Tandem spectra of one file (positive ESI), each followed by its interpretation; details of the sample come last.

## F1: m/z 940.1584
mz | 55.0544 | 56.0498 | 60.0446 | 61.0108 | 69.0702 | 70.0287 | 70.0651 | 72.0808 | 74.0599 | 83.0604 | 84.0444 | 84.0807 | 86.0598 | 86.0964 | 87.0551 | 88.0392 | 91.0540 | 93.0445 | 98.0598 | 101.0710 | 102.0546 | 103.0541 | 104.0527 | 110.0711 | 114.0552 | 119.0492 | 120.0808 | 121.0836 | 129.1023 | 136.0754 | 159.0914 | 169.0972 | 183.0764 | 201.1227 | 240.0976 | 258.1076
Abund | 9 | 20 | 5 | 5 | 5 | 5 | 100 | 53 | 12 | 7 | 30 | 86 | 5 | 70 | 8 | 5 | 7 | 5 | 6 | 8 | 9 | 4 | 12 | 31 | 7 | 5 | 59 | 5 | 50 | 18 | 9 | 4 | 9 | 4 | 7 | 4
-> Small ions: 159.0914 C10H11N2+, 136.0754 C8H10NO+, 129.1023 C6H13N2O+, 120.0808 C8H10N+, 114.0552 C5H8NO2+, 110.0711 C5H8N3+, 102.0546 C4H8NO2+, 101.0710 C4H9N2O+, 98.0598 C5H8NO+, 91.0540 C7H7+, 87.0551 C3H7N2O+, 86.0964 C5H12N+, 86.0598 C4H8NO+, 84.0807 C5H10N+, 84.0444 C4H6NO+, 83.0604 C4H7N2+, 74.0599 C3H8NO+, 72.0808 C4H10N+, 70.0651 C4H8N+, 70.0287 C3H4NO+, 56.0498 C3H6N+, 55.0544 C4H7+. Often a marker: 136.0754 (tyrosine immonium), 120.0808 (phenylalanine immonium), 110.0711 (histidine immonium); isomers are possible. Retention time: 4.7 min.

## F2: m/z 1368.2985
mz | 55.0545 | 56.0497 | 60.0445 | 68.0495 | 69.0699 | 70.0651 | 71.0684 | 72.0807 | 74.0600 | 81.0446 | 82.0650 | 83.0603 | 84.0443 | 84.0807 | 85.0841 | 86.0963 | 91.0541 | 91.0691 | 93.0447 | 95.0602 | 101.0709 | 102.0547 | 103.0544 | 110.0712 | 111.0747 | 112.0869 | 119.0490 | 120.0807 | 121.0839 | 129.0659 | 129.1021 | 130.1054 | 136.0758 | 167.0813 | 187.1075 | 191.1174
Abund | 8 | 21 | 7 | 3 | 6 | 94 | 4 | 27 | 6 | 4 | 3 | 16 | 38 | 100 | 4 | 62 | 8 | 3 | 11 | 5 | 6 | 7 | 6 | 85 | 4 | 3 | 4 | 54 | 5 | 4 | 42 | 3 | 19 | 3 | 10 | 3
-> Small ions: 136.0758 C8H10NO+, 129.1021 C6H13N2O+, 120.0807 C8H10N+, 110.0712 C5H8N3+, 103.0544 C8H7+, 102.0547 C4H8NO2+, 101.0709 C4H9N2O+, 95.0602 C5H7N2+, 93.0447 C5H5N2+, 91.0541 C7H7+, 86.0963 C5H12N+, 84.0807 C5H10N+, 84.0443 C4H6NO+, 83.0603 C4H7N2+, 74.0600 C3H8NO+, 72.0807 C4H10N+, 70.0651 C4H8N+, 69.0699 C5H9+, 60.0445 C2H6NO+, 56.0497 C3H6N+, 55.0545 C4H7+. Often a marker: 136.0758 (tyrosine immonium), 120.0807 (phenylalanine immonium), 110.0712 (histidine immonium); isomers are possible. Retention time: 4.7 min.

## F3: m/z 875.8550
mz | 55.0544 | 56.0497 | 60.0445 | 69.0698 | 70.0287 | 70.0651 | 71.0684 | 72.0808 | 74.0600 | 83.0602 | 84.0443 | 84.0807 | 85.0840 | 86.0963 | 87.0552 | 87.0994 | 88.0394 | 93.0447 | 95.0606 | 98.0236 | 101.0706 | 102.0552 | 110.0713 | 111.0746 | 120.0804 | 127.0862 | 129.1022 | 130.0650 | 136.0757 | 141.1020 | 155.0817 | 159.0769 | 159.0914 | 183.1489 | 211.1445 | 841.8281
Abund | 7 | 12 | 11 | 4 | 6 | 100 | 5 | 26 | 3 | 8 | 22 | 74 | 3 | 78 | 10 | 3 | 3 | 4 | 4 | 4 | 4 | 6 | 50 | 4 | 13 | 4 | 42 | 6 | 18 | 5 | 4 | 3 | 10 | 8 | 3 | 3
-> Small ions: 159.0914 C10H11N2+, 136.0757 C8H10NO+, 130.0650 C9H8N+, 129.1022 C6H13N2O+, 120.0804 C8H10N+, 110.0713 C5H8N3+, 102.0552 C4H8NO2+, 87.0552 C3H7N2O+, 86.0963 C5H12N+, 84.0807 C5H10N+, 84.0443 C4H6NO+, 83.0602 C4H7N2+, 72.0808 C4H10N+, 70.0651 C4H8N+, 70.0287 C3H4NO+, 60.0445 C2H6NO+, 56.0497 C3H6N+, 55.0544 C4H7+. Often a marker: 136.0757 (tyrosine immonium), 110.0713 (histidine immonium), 86.0963 (leucine or isoleucine immonium); isomers are possible. Retention time: 4.7 min.

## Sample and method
Sample origin: Mus musculus
MS platform: Q Exactive
Study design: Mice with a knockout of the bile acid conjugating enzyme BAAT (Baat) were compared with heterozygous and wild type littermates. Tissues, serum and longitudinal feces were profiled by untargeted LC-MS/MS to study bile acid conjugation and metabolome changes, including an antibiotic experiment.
Sample metadata: extract: 70% methanol; material: cecum; genotype: Baat knockout
Title: BAAT knockout mouse metabolome
Accession: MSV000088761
